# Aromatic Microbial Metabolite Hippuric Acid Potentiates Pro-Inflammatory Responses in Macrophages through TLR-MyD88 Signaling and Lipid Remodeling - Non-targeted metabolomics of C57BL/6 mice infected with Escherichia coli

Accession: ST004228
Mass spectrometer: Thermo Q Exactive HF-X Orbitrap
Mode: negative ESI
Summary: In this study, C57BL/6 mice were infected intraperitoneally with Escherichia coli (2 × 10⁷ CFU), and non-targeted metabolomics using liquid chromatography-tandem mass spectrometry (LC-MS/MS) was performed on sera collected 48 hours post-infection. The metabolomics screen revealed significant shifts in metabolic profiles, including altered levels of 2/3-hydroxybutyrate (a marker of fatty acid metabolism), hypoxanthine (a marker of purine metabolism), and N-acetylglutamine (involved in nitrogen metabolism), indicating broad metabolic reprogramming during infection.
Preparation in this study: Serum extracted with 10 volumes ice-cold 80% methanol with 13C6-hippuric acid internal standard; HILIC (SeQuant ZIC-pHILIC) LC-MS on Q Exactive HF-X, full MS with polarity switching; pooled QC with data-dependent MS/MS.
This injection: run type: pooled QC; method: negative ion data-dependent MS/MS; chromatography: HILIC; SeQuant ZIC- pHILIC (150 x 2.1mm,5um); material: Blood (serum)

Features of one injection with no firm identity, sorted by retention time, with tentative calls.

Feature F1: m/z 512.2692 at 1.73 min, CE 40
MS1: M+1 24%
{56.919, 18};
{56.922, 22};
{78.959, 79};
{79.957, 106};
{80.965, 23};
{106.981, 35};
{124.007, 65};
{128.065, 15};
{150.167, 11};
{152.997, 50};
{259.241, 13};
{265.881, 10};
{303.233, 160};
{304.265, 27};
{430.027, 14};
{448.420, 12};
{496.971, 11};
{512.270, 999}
Ion C26H42NO7S-, likely [M-H]- of C26H43NO7S; structure open. Class: Steroids and steroid derivatives. (p = 0.84).
Peak assignments: 106.981 = C2H3O3S-; 124.007 = C2H6NO3S-; 303.233 = C20H31O2-; 304.265 = C20H34NO-; 512.270 = C26H42NO7S- precursor
Chance of each structure for C26H43NO7S [M-H]-: 7-oxo-taurodeoxycholate, CC(CCC(=O)NCCS(=O)(=O)O)C1CCC2C3C(=O)CC4CC(O)CCC4(C)C3CC(O)C12C (35%); CC(C=CC(=O)NCCS(=O)(=O)O)C1CCC2C3C(O)C(O)C4CC(O)CCC4(C)C3CCC12C (16%); something else (49%)

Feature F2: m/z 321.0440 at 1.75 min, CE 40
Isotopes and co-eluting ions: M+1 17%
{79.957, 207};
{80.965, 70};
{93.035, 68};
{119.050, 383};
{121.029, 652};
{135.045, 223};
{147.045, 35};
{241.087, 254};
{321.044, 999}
[M-H]- of C15H14O6S; a weak lead is O=S(=O)(O)Oc1ccc(C2COc3cc(O)ccc3C2)cc1 or something close to it. (p = 0.52).
Peak assignments: 80.965 = HO3S-; 93.035 = C6H5O-; 119.050 = C8H7O-; 121.029 = C7H5O2-; 135.045 = C8H7O2-; 147.045 = C9H7O2-; 241.087 = C15H13O3- (loss of SO3); 321.044 = C15H13O6S- precursor
Chance of each structure for C15H14O6S [M-H]-: O=S(=O)(O)Oc1ccc(C2COc3cc(O)ccc3C2)cc1 (29%); O=S(=O)(O)Oc1ccc(C2CCc3ccc(O)cc3O2)cc1 (in silico) (3%); something else (68%)

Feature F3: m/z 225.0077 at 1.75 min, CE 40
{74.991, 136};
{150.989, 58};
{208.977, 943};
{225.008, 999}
Ranked ion formulas (unconfirmed): C6H9O7S- (77% of fragment height). Top candidate: [M-H]- of C6H10O7S. If C6H9O7S-: fragments: 208.977 C5H5O7S-, 150.989 C3H3O7-, 74.991 C2H3OS-. The spectrum may be mixed.

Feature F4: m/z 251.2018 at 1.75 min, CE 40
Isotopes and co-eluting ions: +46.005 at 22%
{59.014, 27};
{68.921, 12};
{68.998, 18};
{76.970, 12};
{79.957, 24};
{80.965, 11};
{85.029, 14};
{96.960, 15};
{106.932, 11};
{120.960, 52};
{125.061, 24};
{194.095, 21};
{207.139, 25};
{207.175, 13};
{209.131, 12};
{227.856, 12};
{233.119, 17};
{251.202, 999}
Ion formula C16H27O2-; adduct and structure open. A better scan would help confirm this.

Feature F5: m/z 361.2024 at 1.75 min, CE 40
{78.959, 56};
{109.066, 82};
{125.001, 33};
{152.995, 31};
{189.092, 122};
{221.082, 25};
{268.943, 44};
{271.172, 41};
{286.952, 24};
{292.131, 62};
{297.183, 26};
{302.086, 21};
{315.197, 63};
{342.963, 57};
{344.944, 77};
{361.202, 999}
Precursor loses CH2O2 to 315.197.

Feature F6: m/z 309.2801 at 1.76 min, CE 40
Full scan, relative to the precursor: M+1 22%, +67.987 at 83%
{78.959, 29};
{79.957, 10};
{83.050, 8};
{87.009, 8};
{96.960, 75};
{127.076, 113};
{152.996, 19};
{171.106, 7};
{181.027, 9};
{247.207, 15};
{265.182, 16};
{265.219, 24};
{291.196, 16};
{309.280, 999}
Ion C20H37O2-, likely [M-H]- of C20H38O2; structure open.

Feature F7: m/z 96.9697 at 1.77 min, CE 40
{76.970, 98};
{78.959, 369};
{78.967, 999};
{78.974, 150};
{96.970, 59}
Likely inorganic or metal-containing ion. (p = 0.80)

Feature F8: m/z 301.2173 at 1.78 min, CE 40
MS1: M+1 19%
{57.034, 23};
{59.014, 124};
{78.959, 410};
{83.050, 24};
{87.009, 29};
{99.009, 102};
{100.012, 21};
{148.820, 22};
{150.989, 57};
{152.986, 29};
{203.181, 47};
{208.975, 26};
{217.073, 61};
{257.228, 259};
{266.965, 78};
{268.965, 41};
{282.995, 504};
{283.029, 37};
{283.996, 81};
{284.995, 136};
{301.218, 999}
Ion formula C20H29O2-; adduct and structure open. May be an in-source fragment.

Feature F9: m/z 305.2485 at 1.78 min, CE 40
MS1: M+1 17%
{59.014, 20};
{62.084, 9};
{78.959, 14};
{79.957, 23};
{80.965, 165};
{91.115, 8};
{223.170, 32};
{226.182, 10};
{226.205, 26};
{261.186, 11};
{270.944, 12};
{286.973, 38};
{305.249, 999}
Ion formula C20H33O2-; adduct and structure open. A better scan would help confirm this.

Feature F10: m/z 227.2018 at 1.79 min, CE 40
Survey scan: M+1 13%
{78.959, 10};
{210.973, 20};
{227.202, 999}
Best ion formula, uncertain: C14H27O2-. A better scan would help confirm this.

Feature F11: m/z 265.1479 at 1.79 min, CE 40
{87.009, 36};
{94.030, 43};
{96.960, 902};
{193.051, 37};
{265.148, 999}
Likely Dodecyl sulfate, CCCCCCCCCCCCOS(=O)(=O)O or a close isomer (C12H26O4S, [M-H]-). Class: Organic sulfuric acids and derivatives. (p = 0.70).
Peak assignments: 87.009 = C3H3O3-; 96.960 = HO4S-; 265.148 = C12H25O4S- precursor
Chance of each structure for C12H26O4S [M-H]-: Dodecyl sulfate, CCCCCCCCCCCCOS(=O)(=O)O (39%); something else (61%)

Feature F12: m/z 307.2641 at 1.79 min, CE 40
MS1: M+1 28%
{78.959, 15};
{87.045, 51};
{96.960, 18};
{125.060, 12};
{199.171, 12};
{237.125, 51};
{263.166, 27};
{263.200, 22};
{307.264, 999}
Ion C20H35O2-, likely [M-H]- of C20H36O2; structure open.

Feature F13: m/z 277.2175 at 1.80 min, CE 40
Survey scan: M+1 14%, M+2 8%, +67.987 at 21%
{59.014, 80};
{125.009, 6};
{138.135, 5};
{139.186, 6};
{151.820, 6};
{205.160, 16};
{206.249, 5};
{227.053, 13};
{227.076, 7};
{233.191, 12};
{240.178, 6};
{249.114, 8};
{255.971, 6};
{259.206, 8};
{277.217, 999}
Ion C18H29O2-, likely [M-H]- of C18H30O2; structure open. Class: Fatty Acyls. A better scan would help confirm this. (p = 0.92).
Peak assignments: 59.014 = C2H3O2-; 205.160 = C14H21O- (loss of C4H8O); 233.191 = C16H25O- (loss of C2H4O); 259.206 = C18H27O- (loss of H2O); 277.217 = C18H29O2- precursor

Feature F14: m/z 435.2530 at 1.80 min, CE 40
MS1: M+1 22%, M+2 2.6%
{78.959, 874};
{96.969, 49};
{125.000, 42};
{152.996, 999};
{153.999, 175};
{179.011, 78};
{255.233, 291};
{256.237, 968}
Ion C21H40O7P-, likely [M-H]- of C21H41O7P; structure open. Class: Glycerophospholipids. (p = 0.82).
Peak assignments: 78.959 = O3P-; 96.969 = H2O4P-; 125.000 = C2H6O4P-; 152.996 = C3H6O5P-; 179.011 = C5H8O5P-; 255.233 = C16H31O2-

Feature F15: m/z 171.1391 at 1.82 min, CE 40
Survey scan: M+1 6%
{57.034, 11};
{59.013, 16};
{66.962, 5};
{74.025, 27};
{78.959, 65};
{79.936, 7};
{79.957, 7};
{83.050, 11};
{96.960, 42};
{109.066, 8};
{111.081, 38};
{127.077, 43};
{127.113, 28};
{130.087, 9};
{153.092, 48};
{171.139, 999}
Ion formula C10H19O2-; adduct and structure open. A better scan would help confirm this.

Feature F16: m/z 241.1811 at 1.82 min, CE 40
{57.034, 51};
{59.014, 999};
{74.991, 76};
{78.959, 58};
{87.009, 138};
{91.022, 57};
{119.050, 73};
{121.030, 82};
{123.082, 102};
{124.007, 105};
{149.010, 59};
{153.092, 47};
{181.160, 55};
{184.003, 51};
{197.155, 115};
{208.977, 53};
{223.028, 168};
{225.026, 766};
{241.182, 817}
Best ion formula, uncertain: C14H25O3-. (p = 0.51) The spectrum may be mixed.
Peak assignments: 57.034 = C3H5O-; 59.014 = C2H3O2-; 87.009 = C3H3O3-; 119.050 = C8H7O-; 123.082 = C8H11O-; 153.092 = C9H13O2- (loss of C5H12O); 181.160 = C12H21O- (loss of C2H4O2); 197.155 = C12H21O2- (loss of C2H4O); 241.182 = C14H25O3- precursor

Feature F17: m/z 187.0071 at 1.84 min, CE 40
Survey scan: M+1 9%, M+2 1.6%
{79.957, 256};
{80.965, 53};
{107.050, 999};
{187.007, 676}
Likely p-Cresol sulfate, Cc1ccc(OS(=O)(=O)O)cc1 (C7H8O4S, [M-H]-). Class: Organic sulfuric acids and derivatives. (p = 0.74).
Peak assignments: 80.965 = HO3S-; 107.050 = C7H7O- (*Oc1ccc(C)cc1); 187.007 = C7H7O4S- precursor
Chance of each structure for C7H8O4S [M-H]-: p-Cresol sulfate, Cc1ccc(OS(=O)(=O)O)cc1 (74%); o-cresol sulfate, Cc1ccccc1OS(=O)(=O)O (5%); something else (21%)

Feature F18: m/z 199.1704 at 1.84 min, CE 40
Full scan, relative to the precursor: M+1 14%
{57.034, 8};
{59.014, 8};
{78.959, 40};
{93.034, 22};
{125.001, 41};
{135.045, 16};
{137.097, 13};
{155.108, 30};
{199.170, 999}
Ion C12H23O2-, likely [M-H]- of C12H24O2; structure open.

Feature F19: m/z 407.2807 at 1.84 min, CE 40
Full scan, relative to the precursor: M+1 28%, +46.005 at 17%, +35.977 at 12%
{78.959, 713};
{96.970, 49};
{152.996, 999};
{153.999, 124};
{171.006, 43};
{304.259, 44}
Best ion formula, uncertain: C24H39O5-. Some main peaks are unassigned, so the spectrum may be mixed.
